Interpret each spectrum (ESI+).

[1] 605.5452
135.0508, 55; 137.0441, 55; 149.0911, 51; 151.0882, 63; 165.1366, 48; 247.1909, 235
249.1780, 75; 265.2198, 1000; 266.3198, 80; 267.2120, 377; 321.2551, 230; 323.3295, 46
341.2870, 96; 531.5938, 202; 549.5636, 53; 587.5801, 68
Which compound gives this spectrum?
Ion formula probably C39H73O4+. RT 3956 s.

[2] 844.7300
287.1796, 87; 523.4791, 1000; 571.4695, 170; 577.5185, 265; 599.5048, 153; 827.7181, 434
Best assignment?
Composition C53H98NO6+; not identified further. This scan alone may not settle the call. RT 3959 s.

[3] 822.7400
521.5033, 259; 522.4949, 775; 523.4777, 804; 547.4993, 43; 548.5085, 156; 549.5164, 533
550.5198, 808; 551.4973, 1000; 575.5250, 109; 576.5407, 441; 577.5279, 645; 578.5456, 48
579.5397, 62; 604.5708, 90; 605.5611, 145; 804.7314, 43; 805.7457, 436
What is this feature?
Ion formula probably C51H98NO6+. What was isolated is the M+2 isotope of that ion. RT 3959 s.

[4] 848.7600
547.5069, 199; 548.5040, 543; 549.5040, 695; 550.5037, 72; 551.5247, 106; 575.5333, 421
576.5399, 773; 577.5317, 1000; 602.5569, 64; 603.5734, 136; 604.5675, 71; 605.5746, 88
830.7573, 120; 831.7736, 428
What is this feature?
Ion formula probably C53H102NO6+. This scan alone may not settle the call. RT 3962 s.

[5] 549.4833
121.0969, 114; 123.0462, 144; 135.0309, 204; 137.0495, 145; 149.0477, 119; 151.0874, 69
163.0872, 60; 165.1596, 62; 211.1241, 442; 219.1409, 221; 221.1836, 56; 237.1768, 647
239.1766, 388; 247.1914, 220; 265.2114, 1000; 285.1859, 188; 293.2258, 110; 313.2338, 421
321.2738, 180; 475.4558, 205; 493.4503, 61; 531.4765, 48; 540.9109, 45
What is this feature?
Composition C35H65O4+; not identified further. This scan alone may not settle the call. RT 3966 s.

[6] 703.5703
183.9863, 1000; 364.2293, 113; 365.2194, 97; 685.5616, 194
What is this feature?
Losses from the precursor: H2O to 685.5616. Tentative formulas, best first: C39H80N2O6P+ 0.88. Top candidate: [M+H]+ of C39H79N2O6P. RT 3968 s.

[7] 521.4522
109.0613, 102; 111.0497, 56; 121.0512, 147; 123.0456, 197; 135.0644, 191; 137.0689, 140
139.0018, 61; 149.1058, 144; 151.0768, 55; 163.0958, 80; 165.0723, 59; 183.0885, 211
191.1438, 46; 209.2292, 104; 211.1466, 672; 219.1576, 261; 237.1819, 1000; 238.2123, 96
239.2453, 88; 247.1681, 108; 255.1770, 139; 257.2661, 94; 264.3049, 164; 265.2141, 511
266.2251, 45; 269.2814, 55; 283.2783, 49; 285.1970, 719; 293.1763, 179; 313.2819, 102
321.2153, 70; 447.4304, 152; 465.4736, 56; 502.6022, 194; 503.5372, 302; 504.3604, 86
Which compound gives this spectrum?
Composition C33H61O4+; not identified further. This scan alone may not settle the call. RT 3971 s.

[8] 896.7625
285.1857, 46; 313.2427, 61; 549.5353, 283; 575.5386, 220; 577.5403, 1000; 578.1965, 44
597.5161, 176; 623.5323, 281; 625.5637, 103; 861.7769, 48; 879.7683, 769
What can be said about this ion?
Ion formula probably C57H102NO6+. RT 3980 s.
Peaks:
  549.5353 C40H69+

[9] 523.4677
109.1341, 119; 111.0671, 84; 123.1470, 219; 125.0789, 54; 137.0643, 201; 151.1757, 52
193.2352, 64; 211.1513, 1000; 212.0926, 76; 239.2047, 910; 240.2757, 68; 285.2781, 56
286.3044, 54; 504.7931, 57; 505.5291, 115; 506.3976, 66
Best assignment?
Composition C33H63O4+; not identified further. This scan alone may not settle the call. RT 3984 s.

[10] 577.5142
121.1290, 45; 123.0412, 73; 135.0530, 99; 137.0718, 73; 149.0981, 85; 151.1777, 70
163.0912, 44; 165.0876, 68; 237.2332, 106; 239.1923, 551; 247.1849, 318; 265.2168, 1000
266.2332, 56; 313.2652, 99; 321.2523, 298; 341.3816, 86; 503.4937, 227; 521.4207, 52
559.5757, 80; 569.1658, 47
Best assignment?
Ion formula probably C37H69O4+. This scan alone may not settle the call. RT 3988 s.

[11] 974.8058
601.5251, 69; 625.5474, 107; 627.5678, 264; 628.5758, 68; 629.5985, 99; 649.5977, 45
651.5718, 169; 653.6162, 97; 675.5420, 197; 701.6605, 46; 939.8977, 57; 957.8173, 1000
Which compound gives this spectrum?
Ion formula probably C63H108NO6+. This scan alone may not settle the call. RT 3992 s.

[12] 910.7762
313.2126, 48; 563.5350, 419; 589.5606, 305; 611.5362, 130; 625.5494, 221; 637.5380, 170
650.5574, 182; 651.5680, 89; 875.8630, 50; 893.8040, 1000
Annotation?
Ion formula probably C58H104NO6+. This scan alone may not settle the call. RT 3996 s.

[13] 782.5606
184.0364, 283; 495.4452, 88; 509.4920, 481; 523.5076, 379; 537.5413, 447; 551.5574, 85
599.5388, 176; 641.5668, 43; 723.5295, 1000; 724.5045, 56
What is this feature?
A weak lead: PC 36:4, C44H80NO8P, [M+H]+. This scan alone may not settle the call. RT 3999 s.
Peaks:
  723.5295 C42H76O7P+ loss of C2H5NO
  523.5076 C37H65N+•
  509.4920 C36H63N+•
  184.0364 C4H11NO5P+

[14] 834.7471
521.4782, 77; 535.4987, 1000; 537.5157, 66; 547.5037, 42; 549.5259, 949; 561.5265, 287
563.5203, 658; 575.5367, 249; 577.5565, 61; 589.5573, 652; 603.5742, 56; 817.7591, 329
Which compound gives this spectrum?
Ion formula probably C52H100NO6+. This scan alone may not settle the call. RT 4001 s.

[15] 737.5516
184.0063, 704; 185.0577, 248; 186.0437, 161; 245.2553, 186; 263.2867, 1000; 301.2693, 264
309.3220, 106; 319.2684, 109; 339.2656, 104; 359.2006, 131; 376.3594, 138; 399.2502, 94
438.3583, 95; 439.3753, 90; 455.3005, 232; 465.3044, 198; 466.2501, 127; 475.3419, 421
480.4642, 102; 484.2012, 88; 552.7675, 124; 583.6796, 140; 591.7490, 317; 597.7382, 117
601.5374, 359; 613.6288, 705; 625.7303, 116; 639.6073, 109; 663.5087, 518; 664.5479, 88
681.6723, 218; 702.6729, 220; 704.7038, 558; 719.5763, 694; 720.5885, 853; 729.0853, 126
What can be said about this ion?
Ion formula probably C42H78N2O6P+. This scan alone may not settle the call. Some main peaks are unassigned, so the spectrum may be mixed. RT 4002 s.

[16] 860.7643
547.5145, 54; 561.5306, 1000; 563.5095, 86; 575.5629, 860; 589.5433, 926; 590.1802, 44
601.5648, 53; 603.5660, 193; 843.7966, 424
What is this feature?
Ion formula probably C54H102NO6+. RT 4007 s.

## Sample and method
Organism or sample type: Homo sapiens
Mass spectrometer: LTQ Orbitrap Velos
Study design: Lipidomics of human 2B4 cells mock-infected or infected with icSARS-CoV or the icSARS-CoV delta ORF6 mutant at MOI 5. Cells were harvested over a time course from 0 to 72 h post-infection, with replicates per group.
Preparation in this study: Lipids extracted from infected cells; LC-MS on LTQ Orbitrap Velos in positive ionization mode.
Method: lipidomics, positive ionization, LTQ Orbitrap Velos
Time: 12 h post-infection
Dose: MOI 5
Treatment: icSARS-CoV delta ORF6 mutant infection
Strain: 2B4
Material: cells
Study: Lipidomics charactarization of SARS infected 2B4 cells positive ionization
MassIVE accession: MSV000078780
